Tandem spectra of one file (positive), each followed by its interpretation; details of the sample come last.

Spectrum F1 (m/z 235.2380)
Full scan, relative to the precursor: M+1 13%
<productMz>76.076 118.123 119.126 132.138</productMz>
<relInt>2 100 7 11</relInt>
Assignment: The ion at 118.123 would be the monomer if this is a proton-bound dimer. Fragments with one fitting formula: 132.138 C7H18NO+, 118.123 C6H16NO+. Observed at 588 s. CE 30.

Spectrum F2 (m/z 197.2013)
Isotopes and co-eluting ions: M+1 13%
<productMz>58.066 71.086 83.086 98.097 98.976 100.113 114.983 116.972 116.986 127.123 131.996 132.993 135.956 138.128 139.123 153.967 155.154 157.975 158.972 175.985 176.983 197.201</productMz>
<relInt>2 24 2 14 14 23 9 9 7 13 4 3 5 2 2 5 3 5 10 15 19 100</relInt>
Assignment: Tentative composition C12H25N2+. The call may need more than this one scan. Observed at 588 s. CE 30.

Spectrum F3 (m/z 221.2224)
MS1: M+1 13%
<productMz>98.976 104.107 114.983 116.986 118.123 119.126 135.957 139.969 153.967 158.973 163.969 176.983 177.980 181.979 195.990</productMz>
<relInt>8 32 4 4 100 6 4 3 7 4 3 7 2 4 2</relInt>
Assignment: Fragments with one fitting formula: 118.123 C6H16NO+, 104.107 C5H14NO+. Commonly read as 104.107 (choline), though other structures fit. Observed at 589 s. CE 30.

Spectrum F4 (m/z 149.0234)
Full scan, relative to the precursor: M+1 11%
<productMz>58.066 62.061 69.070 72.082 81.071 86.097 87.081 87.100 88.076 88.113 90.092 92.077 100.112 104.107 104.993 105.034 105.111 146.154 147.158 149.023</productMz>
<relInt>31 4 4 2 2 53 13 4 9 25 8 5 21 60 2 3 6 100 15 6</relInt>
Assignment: Unknown. Observed at 589 s. CE 30.

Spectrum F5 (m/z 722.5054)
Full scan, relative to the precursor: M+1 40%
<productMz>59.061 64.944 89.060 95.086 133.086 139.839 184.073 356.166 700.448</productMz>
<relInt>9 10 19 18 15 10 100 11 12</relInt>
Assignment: Fragments with one fitting formula: 95.086 C7H11+, 89.060 C4H9O2+, 59.061 C2H7N2+. Commonly read as 89.060 (polyethylene glycol unit), though other structures fit. Observed at 589 s. CE 30.

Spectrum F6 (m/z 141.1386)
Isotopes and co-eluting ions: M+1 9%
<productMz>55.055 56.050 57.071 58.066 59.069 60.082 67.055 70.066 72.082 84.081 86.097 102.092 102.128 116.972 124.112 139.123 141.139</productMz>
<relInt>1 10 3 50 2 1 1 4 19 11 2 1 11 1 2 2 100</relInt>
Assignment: Ion C8H17N2+, likely [M+H]+ of C8H16N2; structure open. Observed at 590 s. CE 30.
Annotated peaks: 141.139 C8H17N2+ precursor; 102.128 C6H16N+ (C2HN lost); 86.097 C5H12N+ (C3H5N lost); 84.081 C5H10N+ (C3H7N lost); 72.082 C4H10N+ (C4H7N lost); 70.066 C4H8N+ (C4H9N lost); 58.066 C3H8N+ (C5H9N lost); 57.071 C4H9+ (C4H8N2 lost); 56.050 C3H6N+ (C5H11N lost)

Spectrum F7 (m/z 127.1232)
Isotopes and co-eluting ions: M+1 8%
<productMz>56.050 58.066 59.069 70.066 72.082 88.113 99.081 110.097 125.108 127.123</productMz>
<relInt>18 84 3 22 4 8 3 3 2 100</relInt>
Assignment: Ion C7H15N2+, likely [M+H]+ of C7H14N2; structure open. Observed at 592 s. CE 30.
Annotated peaks: 127.123 C7H15N2+ precursor; 88.113 C5H14N+ (C2HN lost); 72.082 C4H10N+ (C3H5N lost); 70.066 C4H8N+ (C3H7N lost); 58.066 C3H8N+ (C4H7N lost); 56.050 C3H6N+ (C4H9N lost)

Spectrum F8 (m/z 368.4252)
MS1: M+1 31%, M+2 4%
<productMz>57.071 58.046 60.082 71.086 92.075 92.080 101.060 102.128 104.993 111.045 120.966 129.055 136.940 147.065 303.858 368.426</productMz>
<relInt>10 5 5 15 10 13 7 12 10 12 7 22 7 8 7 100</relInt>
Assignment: Tentative composition C25H54N+. The call may need more than this one scan. Observed at 593 s. CE 30.

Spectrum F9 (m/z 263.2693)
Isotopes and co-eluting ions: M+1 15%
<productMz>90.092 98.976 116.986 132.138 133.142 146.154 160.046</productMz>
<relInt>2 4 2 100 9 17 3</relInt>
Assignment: Ion C14H35N2O2+, likely [2M+H]+ of C7H17NO; structure open. This ion alone may not settle the call. Observed at 595 s. CE 30.
Annotated peaks: 146.154 C8H20NO+; 132.138 C7H18NO+

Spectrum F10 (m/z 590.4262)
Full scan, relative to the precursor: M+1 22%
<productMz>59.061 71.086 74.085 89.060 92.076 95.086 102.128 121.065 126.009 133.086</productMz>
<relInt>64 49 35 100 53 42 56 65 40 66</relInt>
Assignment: Tentative composition C31H60NO9+. Observed at 596 s. CE 30.
Annotated peaks: 121.065 C8H9O+; 95.086 C7H11+; 71.086 C5H11+

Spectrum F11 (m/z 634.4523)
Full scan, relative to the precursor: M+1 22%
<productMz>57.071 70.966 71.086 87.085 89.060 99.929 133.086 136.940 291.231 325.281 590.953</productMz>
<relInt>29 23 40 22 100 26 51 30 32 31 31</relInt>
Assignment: [M+NH4]+ of C33H60O10; best candidate, uncertain: Nonoxynol-9, CCCCCCCCCc1ccc(OCCOCCOCCOCCOCCOCCOCCOCCOCCO)cc1. Observed at 596 s. CE 30.
Annotated peaks: 133.086 C6H13O3+; 89.060 C4H9O2+; 71.086 C5H11+; 57.071 C4H9+
Structure candidates for C33H60O10 [M+NH4]+, most likely first: Nonoxynol-9, CCCCCCCCCc1ccc(OCCOCCOCCOCCOCCOCCOCCOCCOCCO)cc1, p=0.69; other, p=0.31

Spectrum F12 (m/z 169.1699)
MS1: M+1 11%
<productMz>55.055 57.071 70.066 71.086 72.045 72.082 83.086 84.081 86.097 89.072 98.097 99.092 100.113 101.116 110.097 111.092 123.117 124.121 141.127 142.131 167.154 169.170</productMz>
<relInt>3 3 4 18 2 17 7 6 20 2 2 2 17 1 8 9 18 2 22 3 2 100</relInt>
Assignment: Tentative composition C10H21N2+. Observed at 597 s. CE 30.
Annotated peaks: 169.170 C10H21N2+ precursor; 123.117 C9H15+ (CH6N2 lost); 111.092 C6H11N2+ (C4H10 lost); 110.097 C7H12N+ (C3H9N lost); 100.113 C6H14N+ (C4H7N lost); 99.092 C5H11N2+ (C5H10 lost); 98.097 C6H12N+ (C4H9N lost); 86.097 C5H12N+ (C5H9N lost); 84.081 C5H10N+ (C5H11N lost); 83.086 C6H11+ (C4H10N2 lost); 72.082 C4H10N+ (C6H11N lost); 71.086 C5H11+ (C5H10N2 lost); 70.066 C4H8N+ (C6H13N lost); 57.071 C4H9+; 55.055 C4H7+

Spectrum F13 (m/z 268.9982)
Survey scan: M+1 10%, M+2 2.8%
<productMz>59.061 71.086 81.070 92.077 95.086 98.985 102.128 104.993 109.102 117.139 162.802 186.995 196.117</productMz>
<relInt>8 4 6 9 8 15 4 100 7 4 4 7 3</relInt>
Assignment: Reads as salt cluster ion (C6H9O6Na4+). Observed at 599 s. CE 30.

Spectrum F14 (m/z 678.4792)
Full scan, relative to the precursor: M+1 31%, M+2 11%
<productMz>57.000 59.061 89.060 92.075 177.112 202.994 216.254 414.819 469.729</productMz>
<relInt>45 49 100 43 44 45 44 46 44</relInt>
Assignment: Tentative composition C35H68NO11+. This scan alone may not settle the call. Some main peaks are unassigned, so the spectrum may be mixed. Observed at 599 s. CE 30.

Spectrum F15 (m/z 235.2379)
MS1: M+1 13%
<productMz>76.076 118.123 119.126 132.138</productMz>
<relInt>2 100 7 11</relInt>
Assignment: Tentative composition C12H31N2O2+. The call may need more than this one scan. Observed at 600 s. CE 30.
Annotated peaks: 132.138 C7H18NO+; 118.123 C6H16NO+

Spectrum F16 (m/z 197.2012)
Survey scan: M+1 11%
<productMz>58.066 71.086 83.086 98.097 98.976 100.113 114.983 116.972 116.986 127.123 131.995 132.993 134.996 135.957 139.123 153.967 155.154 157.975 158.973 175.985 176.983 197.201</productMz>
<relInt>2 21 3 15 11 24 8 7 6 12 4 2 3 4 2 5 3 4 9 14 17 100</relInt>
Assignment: Tentative composition C12H25N2+. The call may need more than this one scan. Observed at 600 s. CE 30.

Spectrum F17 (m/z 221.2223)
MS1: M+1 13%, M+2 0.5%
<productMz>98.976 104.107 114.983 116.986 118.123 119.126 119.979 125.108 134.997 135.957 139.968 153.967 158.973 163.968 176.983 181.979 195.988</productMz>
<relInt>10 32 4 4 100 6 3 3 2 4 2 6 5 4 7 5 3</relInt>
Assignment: Fragments with one fitting formula: 118.123 C6H16NO+, 104.107 C5H14NO+. Commonly read as 104.107 (choline), though other structures fit. Observed at 600 s. CE 30.

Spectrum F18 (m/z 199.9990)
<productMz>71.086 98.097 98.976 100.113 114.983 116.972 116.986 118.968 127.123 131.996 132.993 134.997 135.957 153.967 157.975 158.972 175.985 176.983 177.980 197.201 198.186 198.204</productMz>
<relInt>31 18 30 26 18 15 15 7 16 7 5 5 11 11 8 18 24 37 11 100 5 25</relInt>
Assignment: Not annotated. The spectrum may be mixed. Observed at 601 s. CE 30.

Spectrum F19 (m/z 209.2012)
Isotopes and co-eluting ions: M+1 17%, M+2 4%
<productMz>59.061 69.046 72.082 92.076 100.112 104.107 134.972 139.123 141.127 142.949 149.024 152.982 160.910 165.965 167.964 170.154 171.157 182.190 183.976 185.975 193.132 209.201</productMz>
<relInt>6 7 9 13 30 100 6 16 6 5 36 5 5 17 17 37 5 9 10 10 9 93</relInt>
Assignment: Tentative composition C13H25N2+. The call may need more than this one scan. Some main peaks are unassigned, so the spectrum may be mixed. Observed at 601 s. CE 30.

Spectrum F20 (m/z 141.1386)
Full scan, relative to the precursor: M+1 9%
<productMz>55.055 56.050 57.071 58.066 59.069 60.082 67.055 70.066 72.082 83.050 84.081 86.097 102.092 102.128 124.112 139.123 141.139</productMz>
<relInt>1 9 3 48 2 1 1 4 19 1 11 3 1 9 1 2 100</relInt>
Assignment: Ion C8H17N2+, likely [M+H]+ of C8H16N2; structure open. Observed at 602 s. CE 30.
Annotated peaks: 141.139 C8H17N2+ precursor; 102.128 C6H16N+ (C2HN lost); 86.097 C5H12N+ (C3H5N lost); 84.081 C5H10N+ (C3H7N lost); 72.082 C4H10N+ (C4H7N lost); 70.066 C4H8N+ (C4H9N lost); 58.066 C3H8N+ (C5H9N lost); 57.071 C4H9+ (C4H8N2 lost); 56.050 C3H6N+ (C5H11N lost)

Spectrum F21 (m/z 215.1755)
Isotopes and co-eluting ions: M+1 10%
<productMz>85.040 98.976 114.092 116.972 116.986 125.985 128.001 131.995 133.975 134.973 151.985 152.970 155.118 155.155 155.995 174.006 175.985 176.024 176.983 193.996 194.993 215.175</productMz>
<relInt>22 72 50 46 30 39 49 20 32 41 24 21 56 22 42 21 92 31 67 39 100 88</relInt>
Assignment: Tentative composition C11H23N2O2+. The call may need more than this one scan. Some main peaks are unassigned, so the spectrum may be mixed. Observed at 602 s. CE 30.

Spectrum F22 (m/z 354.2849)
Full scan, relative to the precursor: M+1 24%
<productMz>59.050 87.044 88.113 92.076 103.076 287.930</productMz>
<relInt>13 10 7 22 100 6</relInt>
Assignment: Ion C17H40NO6+, likely [M+NH4]+ of C17H36O6; structure open. This scan alone may not settle the call. Observed at 602 s. CE 30.
Annotated peaks: 103.076 C5H11O2+; 87.044 C4H7O2+; 59.050 C3H7O+
Structure candidates for C17H36O6 [M+NH4]+, most likely first: CCCCOCCOCCOCOCCOCCOCCCC, p=0.38; other, p=0.62

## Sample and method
Species: Homo sapiens
Instrument: Thermo Q Exactive Orbitrap
Strain: mobilized peripheral blood CD34+ cells
Material: cultured cells
This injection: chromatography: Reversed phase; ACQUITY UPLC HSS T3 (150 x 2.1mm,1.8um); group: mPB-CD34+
Study: IFN-inducible phospholipid levels govern endosomal antiviral immunity
Accession: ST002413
